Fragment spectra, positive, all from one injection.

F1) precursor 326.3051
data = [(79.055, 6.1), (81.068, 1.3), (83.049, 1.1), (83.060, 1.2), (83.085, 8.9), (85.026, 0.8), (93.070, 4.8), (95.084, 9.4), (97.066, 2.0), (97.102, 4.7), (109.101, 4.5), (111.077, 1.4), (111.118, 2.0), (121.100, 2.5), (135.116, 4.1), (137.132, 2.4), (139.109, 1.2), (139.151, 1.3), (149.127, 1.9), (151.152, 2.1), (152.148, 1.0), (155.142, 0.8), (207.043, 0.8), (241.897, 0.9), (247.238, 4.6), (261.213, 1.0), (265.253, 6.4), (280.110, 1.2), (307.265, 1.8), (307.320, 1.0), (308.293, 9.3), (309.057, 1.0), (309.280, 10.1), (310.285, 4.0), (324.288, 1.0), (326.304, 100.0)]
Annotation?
Composition C20H40NO2+; not identified further. This scan alone may not settle the call. (p = 0.98). RT 319 s.
Peaks:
- 79.055 C6H7+
- 83.049 C5H7O+
- 83.085 C6H11+
- 93.070 C7H9+
- 95.084 C7H11+
- 97.102 C7H13+
- 109.101 C8H13+
- 135.116 C10H15+
- 137.132 C10H17+
- 155.142 C10H19O+
- 265.253 C18H33O+ loss of C2H7NO
- 308.293 C20H38NO+ loss of H2O
- 326.304 precursor

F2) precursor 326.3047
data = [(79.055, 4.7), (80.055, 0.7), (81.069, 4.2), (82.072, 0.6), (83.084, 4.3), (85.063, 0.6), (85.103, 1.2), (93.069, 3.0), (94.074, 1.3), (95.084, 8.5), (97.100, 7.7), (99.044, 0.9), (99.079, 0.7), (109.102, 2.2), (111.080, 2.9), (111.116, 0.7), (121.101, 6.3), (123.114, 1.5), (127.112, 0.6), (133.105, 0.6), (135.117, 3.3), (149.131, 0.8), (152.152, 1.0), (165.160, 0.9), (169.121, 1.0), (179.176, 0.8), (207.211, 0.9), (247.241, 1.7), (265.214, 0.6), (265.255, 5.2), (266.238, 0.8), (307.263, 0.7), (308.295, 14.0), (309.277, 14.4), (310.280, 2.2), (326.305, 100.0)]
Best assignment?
Tentatively the lipid NAE 18:1 (C20H39NO2, [M+H]+). (p = 0.51). RT 320 s.
Peaks:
- 79.055 C6H7+
- 81.069 C6H9+
- 83.084 C6H11+
- 93.069 C7H9+
- 95.084 C7H11+
- 97.100 C7H13+
- 99.044 C5H7O2+
- 109.102 C8H13+
- 111.080 C7H11O+
- 111.116 C8H15+
- 121.101 C9H13+
- 127.112 C8H15O+
- 135.117 C10H15+
- 149.131 C11H17+
- 207.211 C15H27+
- 247.241 C18H31+ loss of C2H9NO2
- 308.295 C20H38NO+ loss of H2O
- 309.277 C20H37O2+ loss of NH3
- 326.305 precursor

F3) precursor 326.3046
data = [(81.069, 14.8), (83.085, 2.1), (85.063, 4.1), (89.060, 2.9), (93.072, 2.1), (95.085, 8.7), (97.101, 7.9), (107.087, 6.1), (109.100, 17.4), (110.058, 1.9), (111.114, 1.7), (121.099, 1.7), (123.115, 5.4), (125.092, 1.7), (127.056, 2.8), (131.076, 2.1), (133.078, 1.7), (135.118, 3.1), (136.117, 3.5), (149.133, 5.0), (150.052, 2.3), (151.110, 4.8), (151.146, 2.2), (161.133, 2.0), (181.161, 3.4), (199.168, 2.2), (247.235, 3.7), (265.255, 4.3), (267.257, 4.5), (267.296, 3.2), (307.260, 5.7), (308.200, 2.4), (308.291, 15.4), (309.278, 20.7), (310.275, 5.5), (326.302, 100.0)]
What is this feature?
Composition C20H40NO2+; not identified further. RT 322 s.

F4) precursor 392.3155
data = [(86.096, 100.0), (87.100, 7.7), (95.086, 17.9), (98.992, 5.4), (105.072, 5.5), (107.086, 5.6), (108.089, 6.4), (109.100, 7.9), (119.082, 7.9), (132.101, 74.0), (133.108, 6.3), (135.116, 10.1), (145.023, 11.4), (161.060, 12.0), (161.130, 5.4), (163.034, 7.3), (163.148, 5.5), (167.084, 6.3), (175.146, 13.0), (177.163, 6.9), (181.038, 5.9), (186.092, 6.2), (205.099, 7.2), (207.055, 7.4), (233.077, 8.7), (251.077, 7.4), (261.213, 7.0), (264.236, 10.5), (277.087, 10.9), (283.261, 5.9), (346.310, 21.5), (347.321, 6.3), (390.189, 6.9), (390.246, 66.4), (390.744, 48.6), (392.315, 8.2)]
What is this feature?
Ion C24H42NO3+, likely [M+H]+ of C24H41NO3; structure open. (p = 0.88). RT 323 s.
Peaks:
- 86.096 C5H12N+
- 95.086 C7H11+
- 109.100 C8H13+
- 132.101 C6H14NO2+
- 135.116 C10H15+
- 161.060 C10H9O2+
- 163.148 C12H19+
- 177.163 C13H21+
- 283.261 C18H35O2+
- 346.310 C23H40NO+ loss of CH2O2
- 392.315 precursor

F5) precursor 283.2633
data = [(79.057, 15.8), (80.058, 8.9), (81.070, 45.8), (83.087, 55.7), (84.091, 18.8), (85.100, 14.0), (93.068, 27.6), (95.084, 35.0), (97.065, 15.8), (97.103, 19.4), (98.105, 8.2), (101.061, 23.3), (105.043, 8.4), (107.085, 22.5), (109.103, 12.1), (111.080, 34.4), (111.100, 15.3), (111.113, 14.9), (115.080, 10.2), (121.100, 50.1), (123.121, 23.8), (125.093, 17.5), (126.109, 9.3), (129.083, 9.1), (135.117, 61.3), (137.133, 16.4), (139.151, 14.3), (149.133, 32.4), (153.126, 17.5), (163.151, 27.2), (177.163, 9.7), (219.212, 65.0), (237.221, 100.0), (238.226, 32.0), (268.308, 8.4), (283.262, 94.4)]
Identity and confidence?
Composition C18H35O2+; not identified further. This scan alone may not settle the call. RT 329 s.

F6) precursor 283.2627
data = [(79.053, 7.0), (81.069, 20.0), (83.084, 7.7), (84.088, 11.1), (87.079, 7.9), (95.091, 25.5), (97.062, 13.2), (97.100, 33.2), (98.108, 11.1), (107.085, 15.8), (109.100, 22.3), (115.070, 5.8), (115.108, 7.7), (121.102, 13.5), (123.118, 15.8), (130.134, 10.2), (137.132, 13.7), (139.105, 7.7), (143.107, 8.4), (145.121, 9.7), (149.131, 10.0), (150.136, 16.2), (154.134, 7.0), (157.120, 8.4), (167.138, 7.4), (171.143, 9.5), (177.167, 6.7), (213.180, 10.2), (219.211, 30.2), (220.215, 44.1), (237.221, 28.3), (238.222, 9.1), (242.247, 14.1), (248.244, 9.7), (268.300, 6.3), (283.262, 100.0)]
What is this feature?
Composition C18H35O2+; not identified further. RT 330 s.

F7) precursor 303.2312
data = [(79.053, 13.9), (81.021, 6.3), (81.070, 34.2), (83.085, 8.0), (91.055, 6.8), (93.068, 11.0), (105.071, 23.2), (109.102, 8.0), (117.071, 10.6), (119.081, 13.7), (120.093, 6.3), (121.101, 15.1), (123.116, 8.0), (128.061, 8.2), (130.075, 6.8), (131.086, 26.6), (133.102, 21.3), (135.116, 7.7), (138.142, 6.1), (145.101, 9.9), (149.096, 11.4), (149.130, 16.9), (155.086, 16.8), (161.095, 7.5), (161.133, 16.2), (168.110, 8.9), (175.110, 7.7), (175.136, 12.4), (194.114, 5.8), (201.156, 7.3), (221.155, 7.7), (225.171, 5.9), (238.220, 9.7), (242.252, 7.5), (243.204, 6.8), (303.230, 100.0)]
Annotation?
Composition C20H31O2+; not identified further. RT 331 s.

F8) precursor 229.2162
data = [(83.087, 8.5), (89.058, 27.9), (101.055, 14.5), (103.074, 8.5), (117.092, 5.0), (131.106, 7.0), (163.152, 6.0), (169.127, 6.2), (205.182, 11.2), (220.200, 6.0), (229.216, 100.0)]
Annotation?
Ion C14H29O2+, likely [M+H]+ of C14H28O2; structure open. RT 339 s.

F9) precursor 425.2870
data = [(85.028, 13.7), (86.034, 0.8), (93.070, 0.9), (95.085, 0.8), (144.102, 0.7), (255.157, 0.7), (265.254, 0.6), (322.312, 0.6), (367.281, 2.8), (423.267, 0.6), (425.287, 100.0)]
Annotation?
Tentative composition C22H42NaO6+. This ion alone may not settle the call. (p = 0.53). RT 341 s.
Peaks:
- 85.028 C4H5O2+
- 93.070 C7H9+
- 95.085 C7H11+
- 255.157 C14H23O4+
- 367.281 C20H40NaO4+ loss of C2H2O2
- 425.287 precursor

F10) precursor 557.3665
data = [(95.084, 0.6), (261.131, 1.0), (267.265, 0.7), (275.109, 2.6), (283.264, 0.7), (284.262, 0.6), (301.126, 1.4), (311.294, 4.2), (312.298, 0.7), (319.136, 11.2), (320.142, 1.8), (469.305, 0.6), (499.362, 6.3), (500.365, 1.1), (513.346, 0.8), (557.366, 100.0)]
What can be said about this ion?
Likely CCCCCCCCCCCCCCCC(=O)OCCOCCOCCOCCOCCOCC(=O)O or a close isomer (C28H54O9, [M+Na]+). Likely class: Carboxylic acids and derivatives. (p = 0.73). RT 342 s.
Structure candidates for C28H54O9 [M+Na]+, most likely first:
- 0.73 CCCCCCCCCCCCCCCC(=O)OCCOCCOCCOCCOCCOCC(=O)O
- 0.27 something else
Peaks:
- 95.084 C7H11+
- 261.131 C10H22NaO6+
- 275.109 C10H20NaO7+
- 311.294 C20H39O2+
- 319.136 C12H24NaO8+
- 499.362 C28H51O7+ loss of H3NaO2
- 557.366 precursor

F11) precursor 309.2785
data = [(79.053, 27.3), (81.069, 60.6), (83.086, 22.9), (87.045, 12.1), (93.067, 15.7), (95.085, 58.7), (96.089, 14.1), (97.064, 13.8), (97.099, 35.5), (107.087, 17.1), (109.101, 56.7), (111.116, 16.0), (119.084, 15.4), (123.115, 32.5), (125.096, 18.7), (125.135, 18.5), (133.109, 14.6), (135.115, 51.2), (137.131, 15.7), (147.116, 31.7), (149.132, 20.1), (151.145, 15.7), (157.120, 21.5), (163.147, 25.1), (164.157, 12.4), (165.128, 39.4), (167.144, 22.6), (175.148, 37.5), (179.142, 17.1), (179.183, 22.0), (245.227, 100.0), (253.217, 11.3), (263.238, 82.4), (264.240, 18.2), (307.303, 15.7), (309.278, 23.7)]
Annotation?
Composition C20H37O2+; not identified further. This scan alone may not settle the call. RT 343 s.

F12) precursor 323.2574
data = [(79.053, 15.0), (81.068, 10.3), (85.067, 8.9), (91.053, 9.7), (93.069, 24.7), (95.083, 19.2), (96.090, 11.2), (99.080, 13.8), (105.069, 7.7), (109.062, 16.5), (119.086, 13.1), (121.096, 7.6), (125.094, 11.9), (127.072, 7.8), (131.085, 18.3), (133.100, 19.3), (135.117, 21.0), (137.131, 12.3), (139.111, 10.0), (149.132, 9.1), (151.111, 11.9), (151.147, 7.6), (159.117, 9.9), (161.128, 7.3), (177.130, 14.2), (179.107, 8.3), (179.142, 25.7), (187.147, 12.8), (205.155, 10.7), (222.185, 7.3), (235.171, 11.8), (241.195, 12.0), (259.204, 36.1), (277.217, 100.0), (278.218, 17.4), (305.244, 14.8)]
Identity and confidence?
Ion C20H35O3+, likely [M+H]+ of C20H34O3; structure open. RT 344 s.

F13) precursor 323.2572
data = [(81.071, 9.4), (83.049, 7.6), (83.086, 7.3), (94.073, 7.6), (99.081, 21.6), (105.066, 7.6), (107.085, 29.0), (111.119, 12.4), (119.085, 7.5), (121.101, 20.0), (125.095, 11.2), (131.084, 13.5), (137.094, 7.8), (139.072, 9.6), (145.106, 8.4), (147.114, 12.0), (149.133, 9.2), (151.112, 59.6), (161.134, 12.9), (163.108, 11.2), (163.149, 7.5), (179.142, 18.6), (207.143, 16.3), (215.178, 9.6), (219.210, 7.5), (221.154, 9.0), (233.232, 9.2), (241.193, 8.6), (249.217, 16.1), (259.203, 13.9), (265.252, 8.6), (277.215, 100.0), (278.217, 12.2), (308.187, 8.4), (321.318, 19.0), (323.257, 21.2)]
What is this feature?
Ion C20H35O3+, likely [M+H]+ of C20H34O3; structure open. (p = 0.80). RT 345 s.
Peaks:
- 83.049 C5H7O+
- 83.086 C6H11+
- 99.081 C6H11O+
- 107.085 C8H11+
- 119.085 C9H11+
- 121.101 C9H13+
- 125.095 C8H13O+
- 151.112 C10H15O+
- 179.142 C12H19O+
- 219.210 C16H27+
- 221.154 C14H21O2+
- 265.252 C18H33O+ loss of C2H2O2
- 277.215 C18H29O2+ loss of C2H6O
- 323.257 precursor

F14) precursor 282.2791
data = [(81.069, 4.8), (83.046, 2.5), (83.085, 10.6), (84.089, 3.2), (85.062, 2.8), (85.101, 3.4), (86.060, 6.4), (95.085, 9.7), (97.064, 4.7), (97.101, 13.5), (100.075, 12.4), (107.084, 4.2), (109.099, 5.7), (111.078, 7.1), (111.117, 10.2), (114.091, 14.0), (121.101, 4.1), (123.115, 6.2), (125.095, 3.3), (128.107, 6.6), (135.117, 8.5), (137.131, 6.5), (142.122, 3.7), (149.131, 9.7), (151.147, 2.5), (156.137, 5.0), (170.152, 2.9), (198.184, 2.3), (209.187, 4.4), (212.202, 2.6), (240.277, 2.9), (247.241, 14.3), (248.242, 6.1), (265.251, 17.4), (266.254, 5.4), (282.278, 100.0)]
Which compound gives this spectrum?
Tentatively the lipid FA 18:1 amide (C18H35NO, [M+H]+). (p = 0.50). RT 350 s.
Peaks:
- 81.069 C6H9+
- 83.085 C6H11+
- 85.101 C6H13+
- 86.060 C4H8NO+
- 95.085 C7H11+
- 97.064 C6H9O+
- 97.101 C7H13+
- 100.075 C5H10NO+
- 107.084 C8H11+
- 111.117 C8H15+
- 114.091 C6H12NO+
- 121.101 C9H13+
- 125.095 C8H13O+
- 128.107 C7H14NO+
- 135.117 C10H15+
- 137.131 C10H17+
- 142.122 C8H16NO+
- 151.147 C11H19+
- 156.137 C9H18NO+
- 170.152 C10H20NO+
- 198.184 C12H24NO+ loss of C6H12
- 247.241 C18H31+ loss of H2O + NH3
- 265.251 C18H33O+ loss of NH3
- 282.278 precursor

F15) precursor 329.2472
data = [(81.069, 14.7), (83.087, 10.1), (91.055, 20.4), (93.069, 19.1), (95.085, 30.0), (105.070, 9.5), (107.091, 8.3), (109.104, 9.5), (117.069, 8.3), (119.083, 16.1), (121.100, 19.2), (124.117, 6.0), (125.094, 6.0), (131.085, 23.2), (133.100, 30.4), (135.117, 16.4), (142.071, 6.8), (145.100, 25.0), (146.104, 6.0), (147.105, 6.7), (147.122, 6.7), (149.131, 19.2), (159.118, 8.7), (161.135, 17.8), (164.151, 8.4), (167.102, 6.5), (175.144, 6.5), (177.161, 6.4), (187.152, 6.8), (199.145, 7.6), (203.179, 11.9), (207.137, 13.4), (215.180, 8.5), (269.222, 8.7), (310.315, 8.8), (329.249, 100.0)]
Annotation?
By mass alone: 135.117 C10H15+, 131.085 C10H11+, 105.070 C8H9+, 95.085 C7H11+, 81.069 C6H9+. RT 351 s.

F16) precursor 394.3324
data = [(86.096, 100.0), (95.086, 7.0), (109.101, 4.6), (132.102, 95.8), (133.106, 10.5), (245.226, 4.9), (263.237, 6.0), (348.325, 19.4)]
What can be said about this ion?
Tentatively the lipid FA 18:2 amide of leucine (C24H43NO3, [M+H]+). (p = 0.64). RT 351 s.
Peaks:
- 86.096 C5H12N+
- 95.086 C7H11+
- 109.101 C8H13+
- 132.102 C6H14NO2+
- 245.226 C18H29+
- 263.237 C18H31O+
- 348.325 C23H42NO+ loss of CH2O2

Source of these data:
Organism or sample type: Homo sapiens
MS platform: maXis
Study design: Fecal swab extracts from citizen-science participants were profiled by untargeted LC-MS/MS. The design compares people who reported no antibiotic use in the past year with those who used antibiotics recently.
Extract: 90% ethanol
Method: RP C18 LC-MS/MS positive, maXis qTOF
Material: feces (swab extract)
Dataset: AMG 500 antibiotics 09222016
Keywords: Fecal, American Gut, antibiotic
